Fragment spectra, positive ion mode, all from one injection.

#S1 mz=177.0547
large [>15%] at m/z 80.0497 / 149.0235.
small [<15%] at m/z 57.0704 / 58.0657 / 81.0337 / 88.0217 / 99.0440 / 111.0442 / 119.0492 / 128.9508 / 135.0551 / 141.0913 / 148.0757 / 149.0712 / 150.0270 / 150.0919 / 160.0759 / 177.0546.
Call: Tentative composition C10H9O3+. Possibly formed in the source. Estimated probability 0.79. RT 2.3 min.
Annotated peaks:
177.0546 C10H9O3+ precursor
149.0235 C8H5O3+
119.0492 C8H7O+
111.0442 C6H7O2+
81.0337 C5H5O+

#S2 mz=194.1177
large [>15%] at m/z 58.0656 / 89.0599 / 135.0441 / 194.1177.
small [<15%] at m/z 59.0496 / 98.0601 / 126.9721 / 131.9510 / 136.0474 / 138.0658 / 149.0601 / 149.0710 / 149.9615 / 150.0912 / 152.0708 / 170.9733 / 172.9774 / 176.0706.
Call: Tentative composition C11H16NO2+. Estimated probability 0.66. RT 2.1 min.
Annotated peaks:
194.1177 C11H16NO2+ precursor
152.0708 C8H10NO2+
150.0912 C9H12NO+
149.0601 C9H9O2+
135.0441 C8H7O2+
98.0601 C5H8NO+
59.0496 C3H7O+
58.0656 C3H8N+
Structure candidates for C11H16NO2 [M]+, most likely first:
(3-carboxyphenyl)methyl-trimethylazanium, C[N+](C)(C)Cc1cccc(C(=O)O)c1 0.41
(4-carboxyphenyl)methyl-trimethylazanium, C[N+](C)(C)Cc1ccc(C(=O)O)cc1 0.05
not listed 0.54

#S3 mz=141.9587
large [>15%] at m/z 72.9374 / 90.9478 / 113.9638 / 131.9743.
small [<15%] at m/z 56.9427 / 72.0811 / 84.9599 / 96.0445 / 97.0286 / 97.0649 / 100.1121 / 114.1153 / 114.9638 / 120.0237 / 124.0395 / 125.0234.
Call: Likely inorganic or metal-containing ion. Estimated probability 0.80. RT 1.9 min.

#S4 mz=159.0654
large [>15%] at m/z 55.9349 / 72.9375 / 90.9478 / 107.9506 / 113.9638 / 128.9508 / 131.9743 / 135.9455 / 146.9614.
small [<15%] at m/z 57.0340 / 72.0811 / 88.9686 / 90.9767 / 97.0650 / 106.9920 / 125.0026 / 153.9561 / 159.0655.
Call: Ion formula C7H11O4+; adduct and structure open. Possibly formed in the source. Some main peaks are unassigned, so the spectrum may be mixed. RT 1.9 min.

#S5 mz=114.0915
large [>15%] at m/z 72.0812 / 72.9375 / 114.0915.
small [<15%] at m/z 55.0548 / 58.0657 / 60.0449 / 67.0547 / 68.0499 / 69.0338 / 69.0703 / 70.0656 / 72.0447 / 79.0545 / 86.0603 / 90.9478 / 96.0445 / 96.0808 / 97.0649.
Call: Ion C6H12NO+, likely [M+H]+ of C6H11NO; structure open. Estimated probability 0.80. RT 1.9 min.
Annotated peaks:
114.0915 C6H12NO+ precursor
97.0649 C6H9O+
96.0808 C6H10N+
86.0603 C4H8NO+
79.0545 C6H7+
72.0812 C4H10N+
72.0447 C3H6NO+
70.0656 C4H8N+
69.0703 C5H9+
69.0338 C4H5O+
68.0499 C4H6N+
67.0547 C5H7+
60.0449 C2H6NO+
58.0657 C3H8N+
55.0548 C4H7+
Structure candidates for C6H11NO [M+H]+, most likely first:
Caprolactam, OC1=NCCCCC1 0.13
3-iminohexan-2-one, CCCC(=N)C(C)=O 0.05
not listed 0.82

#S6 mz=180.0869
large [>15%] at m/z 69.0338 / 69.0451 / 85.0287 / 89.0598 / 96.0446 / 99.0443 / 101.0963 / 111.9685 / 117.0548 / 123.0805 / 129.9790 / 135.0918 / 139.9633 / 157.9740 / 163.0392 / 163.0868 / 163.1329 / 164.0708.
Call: Tentative composition C6H14NO5+. Some main peaks are unassigned, so the spectrum may be mixed. RT 2.3 min.

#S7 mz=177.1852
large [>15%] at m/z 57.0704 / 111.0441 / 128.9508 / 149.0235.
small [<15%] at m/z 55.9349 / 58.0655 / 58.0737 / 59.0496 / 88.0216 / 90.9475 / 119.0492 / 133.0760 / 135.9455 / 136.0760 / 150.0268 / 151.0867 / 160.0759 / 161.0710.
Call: Tentative composition C10H25O2+. Some main peaks are unassigned, so the spectrum may be mixed. RT 2.0 min.

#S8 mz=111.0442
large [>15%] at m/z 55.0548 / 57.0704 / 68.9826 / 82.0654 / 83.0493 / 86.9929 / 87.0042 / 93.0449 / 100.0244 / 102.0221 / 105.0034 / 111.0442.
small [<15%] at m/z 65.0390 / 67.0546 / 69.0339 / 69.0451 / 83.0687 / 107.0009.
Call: Ion C6H7O2+, likely [M+H]+ of C6H6O2; structure open. RT 2.0 min.

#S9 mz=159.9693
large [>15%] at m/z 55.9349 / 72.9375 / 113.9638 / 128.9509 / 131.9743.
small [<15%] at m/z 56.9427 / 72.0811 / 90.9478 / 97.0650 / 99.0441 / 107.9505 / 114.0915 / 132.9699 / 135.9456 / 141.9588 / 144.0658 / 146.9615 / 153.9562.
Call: Likely inorganic or metal-containing ion. Estimated probability 0.80. RT 2.0 min.

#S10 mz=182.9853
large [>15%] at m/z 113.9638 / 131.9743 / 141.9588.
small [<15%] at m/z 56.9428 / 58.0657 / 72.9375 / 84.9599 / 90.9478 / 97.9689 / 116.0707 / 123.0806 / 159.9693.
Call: Likely inorganic or metal-containing ion. Estimated probability 0.80. RT 2.4 min.

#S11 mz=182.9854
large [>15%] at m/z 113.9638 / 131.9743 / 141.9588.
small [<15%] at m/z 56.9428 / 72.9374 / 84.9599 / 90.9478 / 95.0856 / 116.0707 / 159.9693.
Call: Likely inorganic or metal-containing ion. Estimated probability 0.80. RT 2.0 min.

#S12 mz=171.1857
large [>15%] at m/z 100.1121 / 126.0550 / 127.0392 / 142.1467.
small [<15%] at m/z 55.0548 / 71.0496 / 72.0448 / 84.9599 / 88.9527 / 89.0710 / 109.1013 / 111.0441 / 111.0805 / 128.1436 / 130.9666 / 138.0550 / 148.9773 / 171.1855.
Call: Ion C10H23N2+, likely [M+H]+ of C10H22N2; structure open. Estimated probability 0.90. RT 2.3 min.
Annotated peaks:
171.1855 C10H23N2+ precursor
128.1436 C8H18N+
100.1121 C6H14N+
55.0548 C4H7+

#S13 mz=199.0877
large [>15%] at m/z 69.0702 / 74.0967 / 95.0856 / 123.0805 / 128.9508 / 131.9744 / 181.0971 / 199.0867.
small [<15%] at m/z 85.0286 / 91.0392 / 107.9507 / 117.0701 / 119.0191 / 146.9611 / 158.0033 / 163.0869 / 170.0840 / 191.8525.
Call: By mass alone: 123.0805 C8H11O+, 117.0701 C9H9+, 95.0856 C7H11+, 69.0702 C5H9+. RT 2.1 min.

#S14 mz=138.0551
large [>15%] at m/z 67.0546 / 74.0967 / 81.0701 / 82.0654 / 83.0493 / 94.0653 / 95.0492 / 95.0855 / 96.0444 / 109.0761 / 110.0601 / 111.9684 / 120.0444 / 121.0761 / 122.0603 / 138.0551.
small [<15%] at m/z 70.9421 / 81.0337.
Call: Ion formula C7H8NO2+; adduct and structure open. RT 2.0 min.

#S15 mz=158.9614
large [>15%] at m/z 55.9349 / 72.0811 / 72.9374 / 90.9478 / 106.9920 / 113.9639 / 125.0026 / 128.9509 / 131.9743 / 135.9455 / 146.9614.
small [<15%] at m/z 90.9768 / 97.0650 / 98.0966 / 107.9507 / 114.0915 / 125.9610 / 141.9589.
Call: Likely inorganic or metal-containing ion. Estimated probability 0.80. RT 2.2 min.

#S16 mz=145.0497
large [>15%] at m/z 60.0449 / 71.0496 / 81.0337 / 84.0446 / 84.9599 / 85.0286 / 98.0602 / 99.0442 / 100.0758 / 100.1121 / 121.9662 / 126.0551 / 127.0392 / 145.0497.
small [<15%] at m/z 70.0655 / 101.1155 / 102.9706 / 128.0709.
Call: Precursor loses H2O to 127.0392, CH2O2 to 99.0442, CH2O2 + H2O to 81.0337, C2H2O3 to 71.0496. By mass alone: 127.0392 C6H7O3+, 99.0442 C5H7O2+, 85.0286 C4H5O2+, 84.0446 C4H6NO+, 81.0337 C5H5O+, 71.0496 C4H7O+. Commonly read as 84.0446 (glutamate or glutamine fragment), though other structures fit. RT 2.3 min.

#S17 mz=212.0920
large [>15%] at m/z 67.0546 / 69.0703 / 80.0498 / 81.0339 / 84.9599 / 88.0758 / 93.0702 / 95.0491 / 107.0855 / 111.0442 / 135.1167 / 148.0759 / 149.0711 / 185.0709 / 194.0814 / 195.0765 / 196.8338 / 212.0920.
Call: Ion C10H14NO4+, likely [M+H]+ of C10H13NO4; structure open. Estimated probability 0.83. RT 1.8 min.
Annotated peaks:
212.0920 C10H14NO4+ precursor
194.0814 C10H12NO3+
148.0759 C9H10NO+
111.0442 C6H7O2+
107.0855 C8H11+
95.0491 C6H7O+
93.0702 C7H9+
88.0758 C4H10NO+
81.0339 C5H5O+
80.0498 C5H6N+
69.0703 C5H9+
67.0546 C5H7+

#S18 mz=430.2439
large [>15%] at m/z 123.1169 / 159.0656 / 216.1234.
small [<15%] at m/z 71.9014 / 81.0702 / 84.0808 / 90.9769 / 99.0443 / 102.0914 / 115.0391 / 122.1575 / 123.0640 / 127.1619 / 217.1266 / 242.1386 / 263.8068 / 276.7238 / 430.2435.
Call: Likely COC(=O)CCC(=O)OCCN1C(C)(C)CC(OC(=O)CCC(=O)OC)CC1(C)C (C21H35NO8, [M+H]+). Likely class: Carboxylic acids and derivatives. Estimated probability 0.77. RT 1.9 min.
Annotated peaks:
430.2435 C21H36NO8+ precursor
242.1386 C12H20NO4+
216.1234 C10H18NO4+
159.0656 C7H11O4+ from *CCOC(=O)CCC(=O)OC
123.1169 C9H15+
115.0391 C5H7O3+ from *C(=O)CCC(=O)OC
102.0914 C5H12NO+
84.0808 C5H10N+ tetrahydropyridinium (piperidine type)
Structure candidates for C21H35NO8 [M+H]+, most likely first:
COC(=O)CCC(=O)OCCN1C(C)(C)CC(OC(=O)CCC(=O)OC)CC1(C)C 0.77
not listed 0.23

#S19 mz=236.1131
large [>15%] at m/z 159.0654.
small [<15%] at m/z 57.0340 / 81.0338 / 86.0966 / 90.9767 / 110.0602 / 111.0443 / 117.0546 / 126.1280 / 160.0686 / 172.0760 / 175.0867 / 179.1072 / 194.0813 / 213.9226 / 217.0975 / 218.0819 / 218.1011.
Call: Likely triacetin, CC(=O)OCC(COC(C)=O)OC(C)=O (C9H14O6, [M+NH4]+). Estimated probability 0.83. RT 2.4 min.
Annotated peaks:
159.0654 C7H11O4+
117.0546 C5H9O3+
111.0443 C6H7O2+
81.0338 C5H5O+
57.0340 C3H5O+
Structure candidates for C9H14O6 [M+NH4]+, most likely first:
triacetin, CC(=O)OCC(COC(C)=O)OC(C)=O 0.83
not listed 0.17

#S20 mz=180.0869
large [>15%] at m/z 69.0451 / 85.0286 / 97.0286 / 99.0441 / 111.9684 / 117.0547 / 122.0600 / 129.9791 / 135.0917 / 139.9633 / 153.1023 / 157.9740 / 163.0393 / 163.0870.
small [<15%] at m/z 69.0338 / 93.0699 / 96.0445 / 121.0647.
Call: Tentative composition C6H14NO5+. Some main peaks are unassigned, so the spectrum may be mixed. RT 1.9 min.

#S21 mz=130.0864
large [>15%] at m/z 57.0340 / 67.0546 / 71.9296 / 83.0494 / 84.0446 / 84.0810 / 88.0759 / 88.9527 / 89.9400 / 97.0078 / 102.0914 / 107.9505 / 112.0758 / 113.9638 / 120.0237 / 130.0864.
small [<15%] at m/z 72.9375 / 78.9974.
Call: Ion C6H12NO2+, likely [M+H]+ of C6H11NO2; structure open. Estimated probability 0.79. RT 1.7 min.
Annotated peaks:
130.0864 C6H12NO2+ precursor
112.0758 C6H10NO+
102.0914 C5H12NO+
88.0759 C4H10NO+
84.0810 C5H10N+
84.0446 C4H6NO+
83.0494 C5H7O+
67.0546 C5H7+
57.0340 C3H5O+

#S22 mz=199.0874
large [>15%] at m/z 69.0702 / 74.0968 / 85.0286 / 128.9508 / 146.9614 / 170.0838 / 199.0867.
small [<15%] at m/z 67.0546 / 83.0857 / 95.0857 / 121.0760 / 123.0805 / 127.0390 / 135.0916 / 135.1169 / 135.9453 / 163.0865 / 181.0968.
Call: Tentative composition C12H11N2O+. This scan alone may not settle the call. RT 1.7 min.

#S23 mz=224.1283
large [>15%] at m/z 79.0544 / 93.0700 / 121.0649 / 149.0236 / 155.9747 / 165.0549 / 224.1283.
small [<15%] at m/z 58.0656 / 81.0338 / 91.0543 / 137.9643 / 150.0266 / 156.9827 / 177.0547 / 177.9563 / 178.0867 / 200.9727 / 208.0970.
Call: Tentative composition C12H18NO3+. Estimated probability 0.55. RT 1.7 min.
Annotated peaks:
224.1283 C12H18NO3+ precursor
208.0970 C11H14NO3+
178.0867 C10H12NO2+
165.0549 C9H9O3+
121.0649 C8H9O+
93.0700 C7H9+
91.0543 C7H7+
81.0338 C5H5O+
79.0544 C6H7+
58.0656 C3H8N+

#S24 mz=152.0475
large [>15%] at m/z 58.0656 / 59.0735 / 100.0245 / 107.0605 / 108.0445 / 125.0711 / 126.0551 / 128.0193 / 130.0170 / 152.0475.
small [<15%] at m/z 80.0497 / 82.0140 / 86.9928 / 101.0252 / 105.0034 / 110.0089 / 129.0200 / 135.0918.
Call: Tentative composition C6H11KNO+. This ion alone may not settle the call. Some main peaks are unassigned, so the spectrum may be mixed. RT 2.3 min.

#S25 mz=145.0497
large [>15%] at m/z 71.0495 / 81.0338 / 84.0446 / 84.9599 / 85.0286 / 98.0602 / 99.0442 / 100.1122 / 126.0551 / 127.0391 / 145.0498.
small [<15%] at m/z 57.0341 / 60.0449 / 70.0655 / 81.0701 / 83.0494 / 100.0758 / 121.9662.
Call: Ion formula C6H9O4+; adduct and structure open. RT 1.8 min.

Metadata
Sample origin: Homo sapiens
Instrument: Q Exactive
This injection: material: human milk
